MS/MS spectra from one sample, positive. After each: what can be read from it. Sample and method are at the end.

MsmsSpectrum(SpectrumId="S1", ParentMz=552.4125, Z="1+", peakList={57.071: (1108, "C4H9+"), 67.055: (480, "C5H7+"), 69.071: (1215, "C5H9+"), 71.086: (1460, "C5H11+"), 81.071: (568, "C6H9+"), 83.086: (1979, "C6H11+"), 85.102: (754, "C6H13+"), 89.060: (5112, "C4H9O2+"), 93.070: (518, "C7H9+"), 95.086: (2603, "C7H11+"), 96.964: 1625, 97.102: (860, "C7H13+"), 107.071: (691, "C4H11O3+"), 107.086: (1812, "C8H11+"), 109.102: (1151, "C8H13+"), 121.102: (1304, "C9H13+"), 123.117: (485, "C9H15+"), 133.086: (5229, "C6H13O3+"), 135.117: (10000, "C10H15+"), 137.133: (410, "C10H17+"), 149.118: (1080, "C7H17O3+"), 149.133: (1398, "C11H17+"), 151.097: (429, "C6H15O4+"), 153.128: (910, "C10H17O+"), 177.113: (1289, "C8H17O4+"), 191.180: (2460, "C14H23+"), 195.123: (1650, "C8H19O5+"), 223.064: 537, 232.909: 406, 239.149: (1562, "C10H23O6+"), 283.176: (792, "C12H27O7+"), 299.063: 718, 327.203: (510, "C14H31O8+"), 355.071: 1102, 440.208: 608, 496.273: 690})
Assignment: Ion formula probably C28H58NO9+. RT = 897 s CE 27.5.

MsmsSpectrum(SpectrumId="S2", ParentMz=596.4388, Z="1+", peakList={57.071: (536, "C4H9+"), 69.071: (885, "C5H9+"), 71.087: (484, "C5H11+"), 81.071: 359, 83.086: (1602, "C6H11+"), 87.045: (466, "C4H7O2+"), 87.081: (442, "C5H11O+"), 89.060: (6104, "C4H9O2+"), 93.071: (552, "C7H9+"), 95.086: (955, "C7H11+"), 96.964: 1750, 97.102: (518, "C7H13+"), 107.071: (480, "C4H11O3+"), 107.086: (2318, "C8H11+"), 109.102: (546, "C8H13+"), 120.988: 435, 121.102: (2292, "C9H13+"), 123.118: 380, 133.086: (6040, "C6H13O3+"), 135.117: (10000, "C10H15+"), 137.133: (513, "C10H17+"), 149.118: (979, "C7H17O3+"), 149.133: (1627, "C11H17+"), 151.097: (684, "C6H15O4+"), 153.128: (557, "C10H17O+"), 177.112: (1218, "C8H17O4+"), 191.180: (2510, "C14H23+"), 195.123: (1262, "C8H19O5+"), 209.191: (499, "C14H25O+"), 239.149: (1643, "C10H23O6+"), 283.176: (1013, "C12H27O7+"), 310.310: (414, "C20H40NO+"), 311.316: 458, 389.953: 404, 531.313: 340, 578.590: 896})
Assignment: Ion formula probably C30H62NO10+. RT = 898 s CE 27.5.

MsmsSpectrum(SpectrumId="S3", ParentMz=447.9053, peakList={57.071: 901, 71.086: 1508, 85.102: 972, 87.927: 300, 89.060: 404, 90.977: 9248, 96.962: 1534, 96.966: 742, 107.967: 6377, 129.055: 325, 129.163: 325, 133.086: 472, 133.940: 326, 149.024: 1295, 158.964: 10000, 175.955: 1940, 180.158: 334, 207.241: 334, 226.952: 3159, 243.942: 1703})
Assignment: Likely inorganic or metal-containing ion. RT = 898 s CE 27.5.

MsmsSpectrum(SpectrumId="S4", ParentMz=640.4653, peakList={57.071: (879, "C4H9+"), 69.071: (815, "C5H9+"), 71.086: (629, "C5H11+"), 81.071: (916, "C6H9+"), 83.086: (1565, "C6H11+"), 84.081: 629, 89.060: (6460, "C4H9O2+"), 93.071: (914, "C7H9+"), 95.086: (1516, "C7H11+"), 96.922: 828, 96.963: 556, 96.966: 751, 107.071: (750, "C4H11O3+"), 107.086: (1462, "C8H11+"), 109.102: (917, "C8H13+"), 121.102: (2328, "C9H13+"), 123.117: (1130, "C9H15+"), 133.086: (6260, "C6H13O3+"), 135.117: (10000, "C10H15+"), 149.118: (1127, "C7H17O3+"), 149.133: (1625, "C11H17+"), 151.097: (545, "C6H15O4+"), 164.921: 551, 177.113: (1752, "C8H17O4+"), 191.180: (2074, "C14H23+"), 195.123: (1182, "C8H19O5+"), 202.109: (522, "C9H16NO4+"), 216.124: (955, "C10H18NO4+"), 232.898: 563, 232.909: 1522, 239.150: (937, "C10H23O6+"), 283.175: (843, "C12H27O7+"), 283.263: (1241, "C18H35O2+"), 300.896: 3452, 367.285: 950, 368.883: 1107})
Assignment: Ion formula probably C32H66NO11+. This spectrum alone may not be enough to confirm it. RT = 898 s CE 27.5.

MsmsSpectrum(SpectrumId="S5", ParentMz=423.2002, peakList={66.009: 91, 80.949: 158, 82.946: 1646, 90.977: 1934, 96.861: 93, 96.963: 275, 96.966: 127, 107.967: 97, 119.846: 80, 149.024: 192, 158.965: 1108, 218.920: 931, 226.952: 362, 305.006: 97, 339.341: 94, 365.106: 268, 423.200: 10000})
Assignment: The ion is C20H32NaO8+. Another ion of the same compound would help confirm this. RT = 898 s CE 27.5.

MsmsSpectrum(SpectrumId="S6", ParentMz=593.5996, Z="1+", peakList={65.980: 237, 282.280: 296, 309.327: (2510, "C20H41N2+"), 310.311: (10000, "C20H40NO+"), 327.338: (2213, "C20H43N2O+"), 338.342: 303})
Assignment: [M+H]+ of C38H76N2O2; probably CCCCCCCCCCCCCCCCCC(=O)NCCNC(=O)CCCCCCCCCCCCCCCCC or a near isomer. RT = 899 s CE 27.5.
Candidates for C38H76N2O2 [M+H]+, with the chance of each: 0.75 CCCCCCCCCCCCCCCCCC(=O)NCCNC(=O)CCCCCCCCCCCCCCCCC | 0.25 not listed

MsmsSpectrum(SpectrumId="S7", ParentMz=436.3434, peakList={57.071: (1710, "C4H9+"), 59.050: (407, "C3H7O+"), 59.985: 373, 68.900: 341, 71.086: (2908, "C5H11+"), 89.060: 404, 96.922: 1807, 96.963: 2489, 103.026: 363, 106.951: 508, 106.964: 372, 123.117: (455, "C9H15+"), 133.086: 629, 149.024: (10000, "C8H5O3+"), 149.094: 397, 164.921: 4858, 167.034: (2754, "C8H7O4+"), 191.071: (1155, "C11H11O3+"), 209.081: (2070, "C11H13O4+"), 232.908: 4561, 252.114: 344, 300.896: 1309, 379.064: 410})
Assignment: [M+NH4]+ of C26H42O4; a weak lead is Diisononyl phthalate, CC(C)CCCCCCOC(=O)c1ccccc1C(=O)OCCCCCCC(C)C or something close to it. Likely class: Benzene and substituted derivatives. RT = 899 s CE 27.5.
Candidates for C26H42O4 [M+NH4]+, with the chance of each: 0.26 Diisononyl phthalate, CC(C)CCCCCCOC(=O)c1ccccc1C(=O)OCCCCCCC(C)C | 0.03 3-O-pentadecyl 1-O-propyl benzene-1,3-dicarboxylate, CCCCCCCCCCCCCCCOC(=O)c1cccc(C(=O)OCCC)c1 | 0.03 Dinonyl phthalate, CCCCCCCCCOC(=O)c1ccccc1C(=O)OCCCCCCCCC | 0.03 Octyl decyl phthalate, CCCCCCCCCCOC(=O)c1ccccc1C(=O)OCCCCCCCC | 0.65 not listed

MsmsSpectrum(SpectrumId="S8", ParentMz=615.5816, peakList={57.071: (51, "C4H9+"), 71.086: (74, "C5H11+"), 89.060: 264, 133.086: 187, 149.118: 70, 615.581: (10000, "precursor")})
Assignment: [M+Na]+ of C38H76N2O2; probably CCCCCCCCCCCCCCCCCC(=O)NCCNC(=O)CCCCCCCCCCCCCCCCC or a near isomer. Likely class: Fatty Acyls. Another ion of the same compound would help confirm this. RT = 900 s CE 27.5.

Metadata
Species: Homo sapiens
Acquired on: Thermo Q Exactive Orbitrap
Extract: acetonitrile phase (polar lipids)
Material: adipose tissue
Clinical group: healthy
This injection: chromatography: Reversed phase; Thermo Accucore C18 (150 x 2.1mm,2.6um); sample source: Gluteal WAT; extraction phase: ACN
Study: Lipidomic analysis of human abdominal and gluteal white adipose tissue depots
